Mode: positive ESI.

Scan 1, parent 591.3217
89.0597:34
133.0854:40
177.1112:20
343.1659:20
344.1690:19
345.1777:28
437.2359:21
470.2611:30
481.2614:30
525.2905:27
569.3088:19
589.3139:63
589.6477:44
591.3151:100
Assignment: By mass alone: 89.0597 C4H9O2+. Possible markers: 89.0597 (polyethylene glycol unit). RT = 283 s

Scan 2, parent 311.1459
95.0872:27
107.0847:30 = C8H11+
109.0648:26 = C7H9O+
109.1001:41 = C8H13+
111.0800:32 = C7H11O+
113.0605:25
121.1001:29 = C9H13+
123.0419:39
123.0799:100
137.0939:46 = C7H14NaO+
181.0812:82
183.0616:38 = C7H12NaO4+
251.1246:42 = C12H20NaO4+
309.1288:33
Assignment: Ion formula probably C14H24NaO6+. This spectrum alone may not be enough to confirm it. RT = 639 s

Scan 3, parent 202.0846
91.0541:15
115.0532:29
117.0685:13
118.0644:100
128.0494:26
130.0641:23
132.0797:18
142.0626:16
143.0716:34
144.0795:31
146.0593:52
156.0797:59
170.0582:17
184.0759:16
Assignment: Ion formula probably C7H13ClN5+. Much of the strong signal is not assigned to this ion. RT = 63 s

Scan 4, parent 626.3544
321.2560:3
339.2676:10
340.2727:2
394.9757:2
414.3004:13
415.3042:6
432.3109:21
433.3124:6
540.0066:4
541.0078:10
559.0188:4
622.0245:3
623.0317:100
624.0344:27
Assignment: Likely formula C32H51NO11 ([M+H]+, ion C32H52NO11+). Much of the strong signal is not assigned to this ion. RT = 320 s

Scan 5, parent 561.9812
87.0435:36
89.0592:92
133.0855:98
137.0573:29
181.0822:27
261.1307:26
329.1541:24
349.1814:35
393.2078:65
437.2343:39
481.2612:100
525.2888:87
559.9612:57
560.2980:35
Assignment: By mass alone: 89.0592 C4H9O2+, 87.0435 C4H7O2+. Possible markers: 89.0592 (polyethylene glycol unit). RT = 281 s

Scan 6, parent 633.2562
123.0414:18
137.0578:12
181.0827:12
195.0992:9
197.0772:13
255.1146:19
286.1298:11 = C16H18N2O3+•
299.1389:100 = C17H19N2O3+
300.1432:23
301.1213:11
327.1334:12 = C18H19N2O4+
427.1488:13 = C22H23N2O7+
429.1640:11 = C22H25N2O7+
633.2559:48 = C33H37N4O9+ precursor
Assignment: Ion formula probably C33H37N4O9+. This spectrum alone may not be enough to confirm it. RT = 345 s

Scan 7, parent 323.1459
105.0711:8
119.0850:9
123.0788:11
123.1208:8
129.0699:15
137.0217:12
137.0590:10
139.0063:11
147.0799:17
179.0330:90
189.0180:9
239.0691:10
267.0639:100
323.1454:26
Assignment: By mass alone: 129.0699 C10H9+, 119.0850 C9H11+. RT = 317 s

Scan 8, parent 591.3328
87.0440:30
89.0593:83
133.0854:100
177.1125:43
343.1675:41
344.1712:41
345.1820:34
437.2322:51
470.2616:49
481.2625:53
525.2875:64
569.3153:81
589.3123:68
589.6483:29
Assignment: By mass alone: 89.0593 C4H9O2+, 87.0440 C4H7O2+. Possible markers: 89.0593 (polyethylene glycol unit). RT = 284 s

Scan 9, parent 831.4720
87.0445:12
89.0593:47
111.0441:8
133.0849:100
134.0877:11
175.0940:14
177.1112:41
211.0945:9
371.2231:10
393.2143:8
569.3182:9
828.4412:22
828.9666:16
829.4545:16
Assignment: By mass alone: 111.0441 C6H7O2+, 89.0593 C4H9O2+, 87.0445 C4H7O2+. Possible markers: 89.0593 (polyethylene glycol unit). RT = 281 s

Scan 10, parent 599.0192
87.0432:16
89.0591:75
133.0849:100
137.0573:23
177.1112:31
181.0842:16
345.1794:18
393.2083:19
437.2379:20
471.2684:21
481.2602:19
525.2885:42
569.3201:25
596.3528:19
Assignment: By mass alone: 89.0591 C4H9O2+, 87.0432 C4H7O2+. Possible markers: 89.0591 (polyethylene glycol unit). RT = 283 s

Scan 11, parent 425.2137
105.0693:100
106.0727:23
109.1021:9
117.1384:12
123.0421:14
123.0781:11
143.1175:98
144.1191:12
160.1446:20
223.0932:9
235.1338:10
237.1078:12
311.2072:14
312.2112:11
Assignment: Ion formula probably C20H34NaO8+. This spectrum alone may not be enough to confirm it. RT = 420 s

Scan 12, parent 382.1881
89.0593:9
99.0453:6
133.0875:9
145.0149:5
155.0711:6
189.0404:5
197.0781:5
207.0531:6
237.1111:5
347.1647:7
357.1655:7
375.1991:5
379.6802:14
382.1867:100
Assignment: By mass alone: 89.0593 C4H9O2+. Possible markers: 89.0593 (polyethylene glycol unit). RT = 242 s

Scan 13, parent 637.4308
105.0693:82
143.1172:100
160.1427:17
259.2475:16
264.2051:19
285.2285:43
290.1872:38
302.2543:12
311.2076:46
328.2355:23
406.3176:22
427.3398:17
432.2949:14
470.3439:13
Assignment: By mass alone: 160.1427 C7H18N3O+, 105.0693 C8H9+. RT = 454 s

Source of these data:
Organism listed for the study: Homo sapiens
MS platform: maXis
Method: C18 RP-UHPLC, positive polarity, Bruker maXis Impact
Extract: ethanol
Project: CIAO C18-LC-MS/MS Positive Polarity
Tags: fecal, plasma, food
